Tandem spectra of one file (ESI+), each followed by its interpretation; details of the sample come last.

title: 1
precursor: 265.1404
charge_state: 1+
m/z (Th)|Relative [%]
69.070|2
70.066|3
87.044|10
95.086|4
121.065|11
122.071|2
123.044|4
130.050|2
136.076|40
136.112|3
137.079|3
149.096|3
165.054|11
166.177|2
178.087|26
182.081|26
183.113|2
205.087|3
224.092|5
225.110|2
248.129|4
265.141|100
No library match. Formula candidates: C10H21N2O6+ (score 0.09, explains 76%). Low-mass fragments fit 136.112 C9H14N+, 130.050 C5H8NO3+, 122.071 C6H8N3+, 95.086 C7H11+, 87.044 C4H7O2+, 70.066 C4H8N+, 69.070 C5H9+. It comes off at 1.3 min.

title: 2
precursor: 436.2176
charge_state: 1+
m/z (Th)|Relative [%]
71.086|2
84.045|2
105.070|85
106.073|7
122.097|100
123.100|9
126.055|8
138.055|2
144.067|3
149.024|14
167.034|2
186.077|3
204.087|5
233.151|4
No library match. No confident formula. Low-mass fragments fit 122.097 C8H12N+, 105.070 C8H9+. It comes off at 0.8 min.

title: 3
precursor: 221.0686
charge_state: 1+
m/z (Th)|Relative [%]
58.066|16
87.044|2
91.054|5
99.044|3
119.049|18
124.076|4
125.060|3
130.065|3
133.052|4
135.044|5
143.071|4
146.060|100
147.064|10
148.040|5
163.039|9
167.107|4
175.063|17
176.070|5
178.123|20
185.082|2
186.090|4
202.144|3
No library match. Formula candidates: C7H14N2O4P+ (score 0.36, explains 78%). Mass differences fit CH2O2 to 175.063. Low-mass fragments fit 58.066 C3H8N+. It comes off at 1.3 min.

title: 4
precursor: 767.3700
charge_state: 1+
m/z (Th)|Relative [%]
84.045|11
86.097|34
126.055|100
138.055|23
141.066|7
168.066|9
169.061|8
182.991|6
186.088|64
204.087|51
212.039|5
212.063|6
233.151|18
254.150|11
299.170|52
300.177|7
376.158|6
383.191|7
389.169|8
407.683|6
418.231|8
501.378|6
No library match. No confident formula. Low-mass fragments fit 169.061 C7H9N2O3+, 141.066 C6H9N2O2+, 86.097 C5H12N+, 84.045 C4H6NO+. It comes off at 0.7 min.

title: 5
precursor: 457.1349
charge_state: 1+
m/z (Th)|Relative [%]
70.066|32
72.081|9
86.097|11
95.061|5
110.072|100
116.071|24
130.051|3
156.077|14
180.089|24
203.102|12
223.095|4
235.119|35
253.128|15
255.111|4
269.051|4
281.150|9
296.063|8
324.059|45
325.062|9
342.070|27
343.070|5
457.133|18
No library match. No confident formula. Low-mass fragments fit 116.071 C5H10NO2+, 86.097 C5H12N+, 72.081 C4H10N+, 70.066 C4H8N+. It comes off at 1.5 min.

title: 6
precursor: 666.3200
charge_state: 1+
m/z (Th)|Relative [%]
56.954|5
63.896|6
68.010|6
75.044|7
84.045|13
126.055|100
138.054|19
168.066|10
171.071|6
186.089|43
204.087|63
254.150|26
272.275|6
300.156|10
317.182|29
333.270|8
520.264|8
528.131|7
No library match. No confident formula. Low-mass fragments fit 84.045 C4H6NO+, 75.044 C3H7O2+. It comes off at 1.0 min.

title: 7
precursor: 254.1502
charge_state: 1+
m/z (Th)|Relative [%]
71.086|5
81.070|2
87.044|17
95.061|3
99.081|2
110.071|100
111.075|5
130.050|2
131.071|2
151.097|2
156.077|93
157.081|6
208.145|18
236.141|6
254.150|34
[M+H]+ of C12H19N3O3; probably 2-(hexanoylamino)-3-(1H-imidazol-5-yl)propanoic acid, CCCCCC(=O)NC(Cc1cnc[nH]1)C(=O)O or a near isomer. Class: Carboxylic acids and derivatives. It comes off at 1.4 min.
Chance of each structure for C12H19N3O3 [M+H]+: 2-(hexanoylamino)-3-(1H-imidazol-5-yl)propanoic acid, CCCCCC(=O)NC(Cc1cnc[nH]1)C(=O)O, p=0.37; His-C6:0, CCCCCC(=O)NC(Cc1ncc[nH]1)C(=O)O, p=0.04; other, p=0.59
Peak formulas, by exact mass: 71.086 C5H11+; 87.044 C4H7O2+; 110.071 C5H8N3+; 156.077 C6H10N3O2+ (loss of C6H10O); 208.145 C11H18N3O+ (loss of CH2O2); 236.141 C12H18N3O2+ (loss of H2O); 254.150 precursor

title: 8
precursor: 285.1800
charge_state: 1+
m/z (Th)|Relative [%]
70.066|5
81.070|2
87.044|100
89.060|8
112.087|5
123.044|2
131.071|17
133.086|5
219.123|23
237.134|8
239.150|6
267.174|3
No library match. No confident formula. Low-mass fragments fit 89.060 C4H9O2+, 87.044 C4H7O2+, 70.066 C4H8N+. It comes off at 1.4 min.

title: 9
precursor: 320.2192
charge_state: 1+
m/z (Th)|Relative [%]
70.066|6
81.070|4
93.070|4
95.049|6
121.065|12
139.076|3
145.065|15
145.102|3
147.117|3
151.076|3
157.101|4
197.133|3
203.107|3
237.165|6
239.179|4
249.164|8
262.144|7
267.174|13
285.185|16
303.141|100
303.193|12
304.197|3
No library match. No confident formula. Mass differences fit NH3 to 303.193. Low-mass fragments fit 95.049 C6H7O+, 70.066 C4H8N+. It comes off at 1.4 min.

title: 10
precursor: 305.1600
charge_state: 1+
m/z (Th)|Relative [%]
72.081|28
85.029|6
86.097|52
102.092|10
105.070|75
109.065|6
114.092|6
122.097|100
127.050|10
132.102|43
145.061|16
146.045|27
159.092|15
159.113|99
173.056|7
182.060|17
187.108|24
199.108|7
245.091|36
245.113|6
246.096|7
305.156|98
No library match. No confident formula. Low-mass fragments fit 159.092 C10H11N2+, 145.061 C5H9N2O3+, 127.050 C5H7N2O2+, 122.097 C8H12N+, 105.070 C8H9+, 86.097 C5H12N+, 85.029 C4H5O2+, 72.081 C4H10N+. It comes off at 0.9 min.

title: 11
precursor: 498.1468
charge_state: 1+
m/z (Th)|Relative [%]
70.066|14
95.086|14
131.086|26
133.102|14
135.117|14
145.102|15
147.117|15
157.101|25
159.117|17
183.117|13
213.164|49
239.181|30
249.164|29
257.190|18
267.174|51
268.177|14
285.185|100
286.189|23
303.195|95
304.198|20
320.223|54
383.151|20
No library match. No confident formula. Low-mass fragments fit 159.117 C12H15+, 157.101 C12H13+, 147.117 C11H15+, 145.102 C11H13+, 135.117 C10H15+, 133.102 C10H13+, 131.086 C10H11+, 95.086 C7H11+, 70.066 C4H8N+. It comes off at 1.5 min.

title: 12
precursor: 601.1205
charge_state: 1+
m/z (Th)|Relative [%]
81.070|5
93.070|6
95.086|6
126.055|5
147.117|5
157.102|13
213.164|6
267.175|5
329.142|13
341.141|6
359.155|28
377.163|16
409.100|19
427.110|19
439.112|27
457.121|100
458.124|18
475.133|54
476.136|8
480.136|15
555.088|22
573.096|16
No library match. No confident formula. Low-mass fragments fit 157.102 C12H13+, 147.117 C11H15+, 95.086 C7H11+, 93.070 C7H9+, 81.070 C6H9+. It comes off at 1.4 min.

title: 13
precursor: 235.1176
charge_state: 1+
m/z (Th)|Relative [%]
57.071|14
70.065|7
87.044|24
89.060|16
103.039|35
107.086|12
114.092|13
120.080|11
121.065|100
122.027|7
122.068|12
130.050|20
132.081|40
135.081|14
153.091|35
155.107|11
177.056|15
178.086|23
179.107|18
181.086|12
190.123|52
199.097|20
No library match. No confident formula. Mass differences fit 2 H2O to 199.097, 3 H2O to 181.086, C6H10O4 to 89.060. Low-mass fragments fit 132.081 C9H10N+, 120.080 C8H10N+, 103.039 C4H7O3+, 89.060 C4H9O2+, 87.044 C4H7O2+, 70.065 C4H8N+, 57.071 C4H9+. It comes off at 1.1 min.

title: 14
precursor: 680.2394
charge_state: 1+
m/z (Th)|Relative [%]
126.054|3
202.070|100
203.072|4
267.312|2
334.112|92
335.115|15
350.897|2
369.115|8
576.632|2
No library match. Formula candidates: C28H42NO18+ (score 0.45, explains 87%). It comes off at 0.7 min.

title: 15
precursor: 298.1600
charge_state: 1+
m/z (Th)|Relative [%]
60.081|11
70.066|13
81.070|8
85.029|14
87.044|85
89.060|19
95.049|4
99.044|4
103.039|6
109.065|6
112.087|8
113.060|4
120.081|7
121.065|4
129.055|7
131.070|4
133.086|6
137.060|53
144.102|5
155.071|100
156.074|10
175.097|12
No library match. No confident formula. Low-mass fragments fit 120.081 C8H10N+, 103.039 C4H7O3+, 89.060 C4H9O2+, 87.044 C4H7O2+, 85.029 C4H5O2+, 81.070 C6H9+, 70.066 C4H8N+, 60.081 C3H10N+. It comes off at 1.4 min.

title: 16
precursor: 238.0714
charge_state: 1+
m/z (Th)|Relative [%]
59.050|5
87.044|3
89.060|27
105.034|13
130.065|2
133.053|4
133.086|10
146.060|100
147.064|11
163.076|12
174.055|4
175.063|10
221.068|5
Tentative composition C11H12NO5+. The call may need more than this one scan. It comes off at 1.3 min.
Peak formulas, by exact mass: 59.050 C3H7O+; 105.034 C7H5O+; 146.060 C9H8NO+ (loss of C2H4O4); 163.076 C10H11O2+ (loss of CHNO3); 175.063 C10H9NO2+•

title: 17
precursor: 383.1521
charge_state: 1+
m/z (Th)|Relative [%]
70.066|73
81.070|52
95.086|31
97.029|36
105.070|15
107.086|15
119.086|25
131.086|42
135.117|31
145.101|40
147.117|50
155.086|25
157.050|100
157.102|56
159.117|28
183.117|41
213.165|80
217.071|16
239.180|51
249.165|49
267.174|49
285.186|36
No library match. No confident formula. Low-mass fragments fit 159.117 C12H15+, 157.102 C12H13+, 155.086 C12H11+, 147.117 C11H15+, 145.101 C11H13+, 135.117 C10H15+, 131.086 C10H11+, 119.086 C9H11+, 107.086 C8H11+, 105.070 C8H9+, 95.086 C7H11+, 81.070 C6H9+, 70.066 C4H8N+. It comes off at 1.3 min.

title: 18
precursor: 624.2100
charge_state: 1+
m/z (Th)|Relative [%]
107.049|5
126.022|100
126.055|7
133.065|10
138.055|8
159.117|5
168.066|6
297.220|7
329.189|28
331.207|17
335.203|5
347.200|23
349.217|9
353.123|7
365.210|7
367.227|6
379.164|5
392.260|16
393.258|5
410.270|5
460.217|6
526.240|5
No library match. No confident formula. Low-mass fragments fit 168.066 C8H10NO3+, 159.117 C12H15+, 126.055 C6H8NO2+. It comes off at 1.4 min.

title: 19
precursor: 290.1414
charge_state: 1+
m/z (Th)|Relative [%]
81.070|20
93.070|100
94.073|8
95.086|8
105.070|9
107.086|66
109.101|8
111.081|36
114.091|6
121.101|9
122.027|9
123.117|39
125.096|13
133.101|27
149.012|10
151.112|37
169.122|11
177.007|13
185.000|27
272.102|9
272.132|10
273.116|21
Likely formula C13H23NO4S ([M+H]+, ion C13H24NO4S+). It comes off at 1.1 min.
Peak formulas, by exact mass: 81.070 C6H9+; 93.070 C7H9+; 95.086 C7H11+; 105.070 C8H9+; 107.086 C8H11+; 109.101 C8H13+; 111.081 C7H11O+; 114.091 C6H12NO+; 121.101 C9H13+; 122.027 C3H8NO2S+; 123.117 C9H15+; 125.096 C8H13O+; 133.101 C10H13+; 151.112 C10H15O+; 169.122 C10H17O2+; 272.132 C13H22NO3S+ (loss of H2O); 273.116 C13H21O4S+ (loss of NH3)

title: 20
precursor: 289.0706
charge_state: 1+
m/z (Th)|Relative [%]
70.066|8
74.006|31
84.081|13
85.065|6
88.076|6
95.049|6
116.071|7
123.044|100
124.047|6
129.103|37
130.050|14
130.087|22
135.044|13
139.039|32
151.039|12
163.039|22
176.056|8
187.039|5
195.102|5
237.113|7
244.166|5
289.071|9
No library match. No confident formula. Low-mass fragments fit 130.050 C5H8NO3+, 116.071 C5H10NO2+, 88.076 C4H10NO+, 85.065 C5H9O+, 84.081 C5H10N+, 70.066 C4H8N+. It comes off at 1.5 min.

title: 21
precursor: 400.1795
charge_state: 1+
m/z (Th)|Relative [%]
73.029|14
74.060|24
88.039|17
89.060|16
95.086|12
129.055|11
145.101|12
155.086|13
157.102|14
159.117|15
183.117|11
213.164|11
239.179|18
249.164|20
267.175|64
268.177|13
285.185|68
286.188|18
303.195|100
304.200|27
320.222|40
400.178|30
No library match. No confident formula. Mass differences fit SO3 to 320.222. Low-mass fragments fit 159.117 C12H15+, 157.102 C12H13+, 155.086 C12H11+, 145.101 C11H13+, 95.086 C7H11+, 89.060 C4H9O2+, 88.039 C3H6NO2+, 74.060 C3H8NO+, 73.029 C3H5O2+. It comes off at 1.3 min.

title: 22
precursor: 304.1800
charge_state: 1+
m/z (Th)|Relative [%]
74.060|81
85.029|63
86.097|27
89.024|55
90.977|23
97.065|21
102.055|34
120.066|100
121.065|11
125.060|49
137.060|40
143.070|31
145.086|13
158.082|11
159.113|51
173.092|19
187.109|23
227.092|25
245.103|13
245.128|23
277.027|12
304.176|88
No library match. No confident formula. Low-mass fragments fit 102.055 C4H8NO2+, 89.024 C3H5O3+, 86.097 C5H12N+, 85.029 C4H5O2+, 74.060 C3H8NO+. It comes off at 1.1 min.

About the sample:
Organism or sample type: Homo sapiens
MS platform: Q Exactive
Extract: ethanol-water (9:1)
Material: feces
Method: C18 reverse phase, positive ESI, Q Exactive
Time: day 5
Tags: SEED, untargeted metabolomics, fecal
